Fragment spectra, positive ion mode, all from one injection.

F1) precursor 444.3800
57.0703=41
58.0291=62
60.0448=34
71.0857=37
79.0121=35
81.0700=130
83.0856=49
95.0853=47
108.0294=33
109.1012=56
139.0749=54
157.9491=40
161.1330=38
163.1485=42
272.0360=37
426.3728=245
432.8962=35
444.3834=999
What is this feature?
Small ions: 163.1485 C12H19+, 161.1330 C12H17+, 109.1012 C8H13+, 95.0853 C7H11+, 83.0856 C6H11+, 81.0700 C6H9+, 71.0857 C5H11+, 60.0448 C2H6NO+, 58.0291 C2H4NO+, 57.0703 C4H9+. Formula: undetermined. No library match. Retention time: 10.1 min.

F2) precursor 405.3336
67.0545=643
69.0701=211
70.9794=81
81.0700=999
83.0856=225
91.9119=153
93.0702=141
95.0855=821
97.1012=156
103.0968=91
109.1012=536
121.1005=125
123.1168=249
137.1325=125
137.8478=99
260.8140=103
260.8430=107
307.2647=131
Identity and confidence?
Small ions: 137.1325 C10H17+, 123.1168 C9H15+, 109.1012 C8H13+, 97.1012 C7H13+, 95.0855 C7H11+, 93.0702 C7H9+, 83.0856 C6H11+, 81.0700 C6H9+, 69.0701 C5H9+, 67.0545 C5H7+. Formula candidates: C24H46NaO3+ (score 0.15, explains 69%). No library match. Retention time: 8.8 min.

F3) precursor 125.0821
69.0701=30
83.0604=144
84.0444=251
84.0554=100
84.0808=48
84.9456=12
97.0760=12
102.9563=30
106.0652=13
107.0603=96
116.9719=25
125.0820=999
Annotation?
Small ions: 84.0808 C5H10N+, 84.0554 C3H6N3+, 84.0444 C4H6NO+, 83.0604 C4H7N2+, 69.0701 C5H9+. Formula: undetermined. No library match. Retention time: 9.3 min.

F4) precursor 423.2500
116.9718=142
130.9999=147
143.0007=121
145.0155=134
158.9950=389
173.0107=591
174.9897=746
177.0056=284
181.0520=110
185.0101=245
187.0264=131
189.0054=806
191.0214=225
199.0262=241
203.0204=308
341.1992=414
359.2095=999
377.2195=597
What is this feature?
Formula: undetermined. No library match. Retention time: 8.8 min.

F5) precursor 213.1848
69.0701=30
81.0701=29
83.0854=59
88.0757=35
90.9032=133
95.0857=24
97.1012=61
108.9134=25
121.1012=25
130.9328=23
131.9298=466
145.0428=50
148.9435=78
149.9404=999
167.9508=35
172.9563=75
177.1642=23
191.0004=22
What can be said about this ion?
Reads as inorganic or metal-containing ion. (p = 0.80). Retention time: 8.4 min.

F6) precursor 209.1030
115.9640=50
117.9594=999
118.9674=52
124.0868=135 C6H10N3+
125.0820=170 C5H9N4+
135.9701=405
149.0709=139 C8H9N2O+
150.0657=346 C7H8N3O+
150.1024=204 C8H12N3+
166.0976=409 C8H12N3O+
167.0805=64 C8H11N2O2+
167.0920=484 C7H11N4O+
167.9871=57
168.0763=45 C7H10N3O2+
168.1381=54
185.9964=114
190.0972=64
209.1044=180 precursor
Which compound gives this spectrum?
Composition C9H13N4O2+; not identified further. (p = 0.99). Retention time: 11.7 min.
Possible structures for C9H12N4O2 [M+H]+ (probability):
  N-(2-acetamido-6-methylpyrimidin-4-yl)acetamide, CC(=O)Nc1cc(C)nc(NC(C)=O)n1: 0.10
  something else: 0.90

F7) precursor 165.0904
81.0699=39 C6H9+
109.1014=90 C8H13+
115.9641=108
137.0961=243 C9H13O+
142.9664=47
148.0840=48
165.0910=999 precursor
Best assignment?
[M+H]+ of C10H12O2; best candidate, uncertain: Duroquinone, CC1=C(C)C(=O)C(C)=C(C)C1=O. (p = 0.59). Retention time: 10.1 min.
Possible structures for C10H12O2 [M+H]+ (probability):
  Duroquinone, CC1=C(C)C(=O)C(C)=C(C)C1=O: 0.59
  something else: 0.41

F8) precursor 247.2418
67.0545=192 C5H7+
69.0701=124 C5H9+
79.0543=156 C6H7+
81.0700=341 C6H9+
83.0855=103 C6H11+
93.0698=371 C7H9+
95.0854=363 C7H11+
107.0854=332 C8H11+
109.1011=252 C8H13+
121.1011=578 C9H13+
123.1167=101 C9H15+
124.0868=764
135.1167=483 C10H15+
149.1323=382 C11H17+
163.1480=257 C12H19+
177.1638=178 C13H21+
191.1791=120 C14H23+
247.2417=999 precursor
What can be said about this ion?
Composition C18H31+; not identified further. (p = 1.00). Retention time: 8.4 min.

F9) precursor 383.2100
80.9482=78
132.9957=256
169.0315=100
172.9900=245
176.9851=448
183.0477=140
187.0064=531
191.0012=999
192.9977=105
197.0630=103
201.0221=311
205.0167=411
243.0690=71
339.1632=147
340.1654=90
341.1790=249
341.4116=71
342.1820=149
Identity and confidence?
Formula candidates: C17H35O7S+ (score 0.72, explains 64%). The first would be C17H34O7S as [M+H]+. If C17H35O7S+: fragments: 205.0167 C7H9O5S+, 201.0221 C8H9O4S+, 197.0630 C10H13O2S+, 191.0012 C6H7O5S+, 187.0064 C7H7O4S+, 183.0477 C9H11O2S+, 176.9851 C5H5O5S+, 172.9900 C6H5O4S+, 169.0315 C8H9O2S+, 132.9957 C4H5O3S+. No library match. Retention time: 8.4 min.

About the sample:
Organism: Homo sapiens
Instrument: Q Exactive
Preparation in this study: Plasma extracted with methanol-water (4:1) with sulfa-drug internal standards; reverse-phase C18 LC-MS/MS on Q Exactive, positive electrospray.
This injection: material: blood plasma; time: Visit1; extract: methanol-water (4:1); method: C18 positive mode Q Exactive; clinical group: sleep deprivation; sampling clock time: 17:20
Data set: ONR Primary - Human-Plasma
Keywords: GNPS, metabolomics, sleep, humans
